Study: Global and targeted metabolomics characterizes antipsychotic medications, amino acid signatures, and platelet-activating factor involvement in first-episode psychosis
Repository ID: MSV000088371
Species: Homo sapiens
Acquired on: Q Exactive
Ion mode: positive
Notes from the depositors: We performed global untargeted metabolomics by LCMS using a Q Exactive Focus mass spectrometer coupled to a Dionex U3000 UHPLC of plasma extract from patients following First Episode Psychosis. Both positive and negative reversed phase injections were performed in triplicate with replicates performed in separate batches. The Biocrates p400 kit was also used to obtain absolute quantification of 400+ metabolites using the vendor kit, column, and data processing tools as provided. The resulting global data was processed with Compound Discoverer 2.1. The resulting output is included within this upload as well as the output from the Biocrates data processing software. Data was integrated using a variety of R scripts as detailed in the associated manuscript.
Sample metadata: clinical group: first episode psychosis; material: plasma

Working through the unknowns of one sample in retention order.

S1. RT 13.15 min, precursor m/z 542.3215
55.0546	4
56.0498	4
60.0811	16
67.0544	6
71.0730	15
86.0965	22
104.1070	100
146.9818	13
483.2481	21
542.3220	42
Ion C26H50NNaO7P+, likely [M+Na]+ of C26H50NO7P; structure open. Likely class: Glycerophospholipids.

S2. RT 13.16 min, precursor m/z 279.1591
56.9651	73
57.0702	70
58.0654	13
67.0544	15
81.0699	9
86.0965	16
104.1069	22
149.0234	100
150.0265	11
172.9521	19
Small ions: 104.1069 C5H14NO+, 86.0965 C5H12N+, 67.0544 C5H7+, 58.0654 C3H8N+, 57.0702 C4H9+.

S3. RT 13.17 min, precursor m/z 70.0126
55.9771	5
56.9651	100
Likely inorganic or metal-containing ion. This scan alone may not settle the call.

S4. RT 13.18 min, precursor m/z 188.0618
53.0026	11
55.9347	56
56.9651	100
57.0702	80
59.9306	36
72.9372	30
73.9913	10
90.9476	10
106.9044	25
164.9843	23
Not annotated.

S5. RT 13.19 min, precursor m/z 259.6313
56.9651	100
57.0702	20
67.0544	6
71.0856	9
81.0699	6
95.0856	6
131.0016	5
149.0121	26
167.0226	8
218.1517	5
Small ions: 57.0702 C4H9+.

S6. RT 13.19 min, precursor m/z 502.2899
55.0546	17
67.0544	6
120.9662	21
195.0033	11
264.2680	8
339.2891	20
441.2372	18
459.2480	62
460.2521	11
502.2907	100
Ion C23H46NNaO7P+, likely [M+Na]+ of C23H46NO7P; structure open. Likely class: Glycerophospholipids.

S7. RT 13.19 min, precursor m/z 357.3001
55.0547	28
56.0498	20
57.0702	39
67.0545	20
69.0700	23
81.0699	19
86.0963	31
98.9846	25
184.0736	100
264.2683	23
Small ions: 86.0963 C5H12N+, 69.0700 C5H9+, 57.0702 C4H9+, 56.0498 C3H6N+, 55.0547 C4H7+.

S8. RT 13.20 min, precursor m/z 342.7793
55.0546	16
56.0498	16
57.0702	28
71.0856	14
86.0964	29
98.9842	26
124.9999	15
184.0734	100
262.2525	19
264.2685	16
Small ions: 86.0964 C5H12N+, 71.0856 C5H11+, 57.0702 C4H9+, 56.0498 C3H6N+, 55.0546 C4H7+.
